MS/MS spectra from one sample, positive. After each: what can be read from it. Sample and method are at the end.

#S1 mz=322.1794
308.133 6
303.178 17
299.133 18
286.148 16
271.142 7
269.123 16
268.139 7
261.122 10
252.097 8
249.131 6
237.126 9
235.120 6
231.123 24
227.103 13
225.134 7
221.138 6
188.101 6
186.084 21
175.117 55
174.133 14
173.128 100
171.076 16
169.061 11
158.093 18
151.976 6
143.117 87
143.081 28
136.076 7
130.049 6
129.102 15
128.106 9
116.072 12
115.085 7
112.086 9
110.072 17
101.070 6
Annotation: By mass alone: 143.081 C6H11N2O2+, 136.076 C8H10NO+, 130.049 C5H8NO3+, 129.102 C6H13N2O+, 115.085 C5H11N2O+, 112.086 C5H10N3+, 101.070 C4H9N2O+. RT = 1.9 min

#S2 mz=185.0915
185.092 90
170.067 4
168.063 4
157.095 14
156.075 6
140.073 8
139.087 7
114.055 11 C5H8NO2+
111.087 8
110.071 100
Annotation: Ion C8H13N2O3+, likely [M+H]+ of C8H12N2O3; structure open. This scan alone may not settle the call. Confidence 0.85. RT = 1.7 min

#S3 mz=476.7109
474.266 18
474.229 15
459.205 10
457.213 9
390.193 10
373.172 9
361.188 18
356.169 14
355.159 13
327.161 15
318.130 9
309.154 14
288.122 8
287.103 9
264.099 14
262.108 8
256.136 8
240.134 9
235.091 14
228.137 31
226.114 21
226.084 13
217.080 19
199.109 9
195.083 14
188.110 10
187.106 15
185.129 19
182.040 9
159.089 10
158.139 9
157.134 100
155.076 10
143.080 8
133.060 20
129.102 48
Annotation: By mass alone: 157.134 C8H17N2O+, 129.102 C6H13N2O+. RT = 2.1 min

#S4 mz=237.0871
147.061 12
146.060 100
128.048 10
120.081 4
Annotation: Ranked ion formulas (unconfirmed): C11H13N2O4+, score 0.58. Top candidate: [M+H]+ of C11H12N2O4. Assuming C11H13N2O4+: main product ions: 146.060 C9H8NO+, 120.081 C8H10N+. RT = 1.9 min

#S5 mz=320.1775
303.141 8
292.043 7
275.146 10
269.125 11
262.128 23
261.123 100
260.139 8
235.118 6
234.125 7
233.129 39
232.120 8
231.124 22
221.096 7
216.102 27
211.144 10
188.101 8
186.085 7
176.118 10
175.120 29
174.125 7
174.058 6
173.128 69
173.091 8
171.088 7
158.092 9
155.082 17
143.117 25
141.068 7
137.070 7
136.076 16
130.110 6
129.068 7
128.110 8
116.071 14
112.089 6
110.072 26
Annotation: By mass alone: 136.076 C8H10NO+, 116.071 C5H10NO2+. RT = 1.9 min

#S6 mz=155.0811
155.082 100 C7H11N2O2+ precursor
153.066 2
138.057 3
128.088 9
127.086 43 C6H11N2O+
125.065 2
110.058 3
109.076 2 C6H9N2+
99.092 13 C5H11N2+
99.065 2
98.059 11 C5H8NO+
Annotation: [M+H]+ of C7H10N2O2; probably Cyclo-prolylglycine, O=C1NCC(=O)N2CCCC12 or a near isomer. Class: Carboxylic acids and derivatives. Confidence 0.87. RT = 2.1 min.
Chance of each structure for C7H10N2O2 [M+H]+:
Cyclo-prolylglycine, O=C1NCC(=O)N2CCCC12, p=87%
1-prop-2-enylpiperazine-2,5-dione, C=CCN1CC(=O)NCC1=O, p=4%
not listed, p=9%

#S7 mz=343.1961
245.133 6
244.163 9
244.129 23 C10H18N3O4+
229.114 5
227.101 36 C10H15N2O4+
225.095 5
209.085 5
201.123 31 C9H17N2O3+
197.104 6
191.115 4
189.090 4 C12H13O2+
188.110 20
187.108 100
185.096 5 C13H13O+
181.097 7 C9H13N2O2+
173.127 7 C8H17N2O2+
155.079 20
129.102 7 C6H13N2O+
127.086 34 C6H11N2O+
116.070 22 C5H10NO2+
110.070 6 C5H8N3+
Annotation: Ion C15H27N4O5+, likely [M+H]+ of C15H26N4O5; structure open. Class: Polypeptides. Confidence 0.96. RT = 2.1 min.
Chance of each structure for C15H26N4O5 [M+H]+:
CC(NC(=O)C1CCCN1C(=O)CNC(=O)C(N)C(C)C)C(=O)O (in silico), p=12%
not listed, p=88%

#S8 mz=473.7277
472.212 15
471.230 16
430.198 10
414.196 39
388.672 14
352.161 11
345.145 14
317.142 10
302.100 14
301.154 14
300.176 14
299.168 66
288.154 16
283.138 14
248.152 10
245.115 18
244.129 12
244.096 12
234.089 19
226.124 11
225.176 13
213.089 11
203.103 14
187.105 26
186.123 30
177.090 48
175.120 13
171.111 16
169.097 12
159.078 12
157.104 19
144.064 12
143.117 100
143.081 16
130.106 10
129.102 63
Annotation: By mass alone: 129.102 C6H13N2O+. RT = 1.9 min

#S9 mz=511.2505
511.251 34 C22H35N6O8+ precursor
493.240 5 C22H33N6O7+
455.230 6
454.230 24 C20H32N5O7+
358.181 7
357.176 49 C15H25N4O6+
326.150 4
325.149 22 C14H21N4O5+
297.158 4 C18H21N2O2+
269.131 4
268.129 23 C12H18N3O4+
250.118 20 C12H16N3O3+
244.129 24 C10H18N3O4+
228.096 7
222.124 4
188.109 6
187.107 100 C8H15N2O3+
171.076 16 C7H11N2O3+
156.082 7
155.081 95 C7H11N2O2+
143.082 4 C6H11N2O2+
128.089 5
127.086 96 C6H11N2O+
Annotation: Tentatively CC(NC(=O)C1CCCN1C(=O)CNC(=O)C1CC(O)CN1C(=O)C1CCCN1C(=O)CN)C(=O)O or a related isomer (C22H34N6O8, [M+H]+). Class: Polypeptides. Confidence 0.57. RT = 1.8 min.
Chance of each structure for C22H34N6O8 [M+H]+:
CC(NC(=O)C1CCCN1C(=O)CNC(=O)C1CC(O)CN1C(=O)C1CCCN1C(=O)CN)C(=O)O, p=57%
not listed, p=43%

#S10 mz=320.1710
320.172 23 C15H22N5O3+ precursor
303.143 5 C15H19N4O3+
262.126 13
261.123 100 C14H17N2O3+
234.131 6
233.129 40 C13H17N2O2+
231.124 6 C12H15N4O+
216.103 13
188.108 5
155.081 7 C7H11N2O2+
136.075 10 C8H10NO+
107.050 6
98.061 7
Annotation: Tentatively N=C(N)NCCCC1NC(=O)C(Cc2ccc(O)cc2)NC1=O or a related isomer (C15H21N5O3, [M+H]+). Confidence 0.66. RT = 1.7 min.
Chance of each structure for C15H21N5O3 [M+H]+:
N=C(N)NCCCC1NC(=O)C(Cc2ccc(O)cc2)NC1=O, p=66%
not listed, p=34%

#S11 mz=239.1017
182.080 5 C9H12NO3+
166.058 4
165.053 28 C9H9O3+
147.062 20
147.047 20
146.060 100 C9H8NO+
138.063 4
137.078 9
136.075 97 C8H10NO+
129.105 5
128.050 13 C9H6N+
124.047 5
123.043 32 C7H7O2+
120.082 4
119.048 21 C8H7O+
118.063 4
110.074 8
95.051 4
Annotation: [M+H]+ of C11H14N2O4; probably Gly-Tyr, NCC(=O)NC(Cc1ccc(O)cc1)C(=O)O or a near isomer. Confidence 0.90. RT = 1.8 min.
Chance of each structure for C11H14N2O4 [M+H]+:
Gly-Tyr, NCC(=O)NC(Cc1ccc(O)cc1)C(=O)O, p=90%
not listed, p=10%

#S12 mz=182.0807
137.079 6
136.075 41 C8H10NO+ tyrosine immonium
123.044 31 C7H7O2+
119.049 42 C8H7O+
111.074 6
110.071 100
109.067 4
107.049 10 C7H7O+ hydroxybenzyl
95.049 20 C6H7O+ (*c1ccc(O)cc1)
Annotation: [M+H]+ of C9H11NO3: Tyrosine, NC(Cc1ccc(O)cc1)C(=O)O. Confidence 0.96. RT = 1.6 min.
Chance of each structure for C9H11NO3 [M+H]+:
Tyrosine, NC(Cc1ccc(O)cc1)C(=O)O, p=96%
not listed, p=4%

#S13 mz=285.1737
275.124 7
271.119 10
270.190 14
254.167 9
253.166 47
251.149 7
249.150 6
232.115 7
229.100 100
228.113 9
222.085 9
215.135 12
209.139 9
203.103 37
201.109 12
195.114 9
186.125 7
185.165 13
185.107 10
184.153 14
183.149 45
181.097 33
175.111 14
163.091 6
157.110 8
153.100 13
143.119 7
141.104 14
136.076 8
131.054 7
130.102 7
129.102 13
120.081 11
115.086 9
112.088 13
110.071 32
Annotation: By mass alone: 136.076 C8H10NO+, 120.081 C8H10N+, 115.086 C5H11N2O+. RT = 2.0 min

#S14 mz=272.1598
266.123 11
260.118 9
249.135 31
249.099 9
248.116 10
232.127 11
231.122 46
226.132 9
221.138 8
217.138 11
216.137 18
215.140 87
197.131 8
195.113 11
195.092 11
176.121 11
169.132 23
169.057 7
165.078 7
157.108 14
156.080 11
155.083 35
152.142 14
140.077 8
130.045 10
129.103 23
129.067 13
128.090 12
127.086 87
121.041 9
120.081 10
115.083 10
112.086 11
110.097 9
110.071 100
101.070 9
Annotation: Ion C12H22N3O4+, likely [M+H]+ of C12H21N3O4; structure open. RT = 1.9 min

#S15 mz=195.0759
195.076 9 C9H11N2O3+ precursor
180.100 5
171.010 9
154.083 5
153.102 4
153.062 10
150.119 4
142.064 5
141.141 5
141.065 5 C6H9N2O2+
135.044 13 C8H7O2+
132.083 6
126.075 13
125.070 100 C6H9N2O+
124.112 8
110.068 5
109.052 4
107.960 5
Annotation: Ion C9H11N2O3+, likely [M+H]+ of C9H10N2O3; structure open. Confidence 0.88. RT = 1.9 min.
Chance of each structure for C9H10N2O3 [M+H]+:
XK-90, CC(=O)NNc1ccc(O)c(C=O)c1, p=9%
CC(=O)NC1=CC(=O)C(N)=C(C)C1=O, p=8%
not listed, p=83%

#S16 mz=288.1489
288.150 17 C11H22N5O2S+ precursor
271.122 5 C11H19N4O2S+
231.098 5
230.102 15
229.100 76 C10H17N2O2S+
228.116 5 C10H18N3OS+
201.103 8
187.141 8
182.101 12
181.096 100 C9H13N2O2+
164.084 5 C5H14N3OS+
163.086 21 C9H11N2O+
153.101 26 C8H13N2O+
153.064 16 C5H7N5O+•
129.103 6 C6H13N2O+
125.073 5
116.070 11 C5H10NO2+
112.087 4 C5H10N3+
110.073 7
Annotation: Ion C11H22N5O2S+, likely [M+H]+ of C11H21N5O2S; structure open. Confidence 0.88. RT = 1.9 min.
Chance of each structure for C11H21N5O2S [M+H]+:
CSCCC1NC(=O)C(CCCNC(=N)N)NC1=O (in silico), p=20%
not listed, p=80%

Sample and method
Sample origin: Staphylococcus aureus
Mass spectrometer: maXis
Sample: strain: JE2; treatment: monoculture; method: C18 reversed phase, ESI positive, maXis Q-TOF; material: culture supernatant XAD16 extract; setting: anaerobic culture; medium: BHI liquid medium
Title: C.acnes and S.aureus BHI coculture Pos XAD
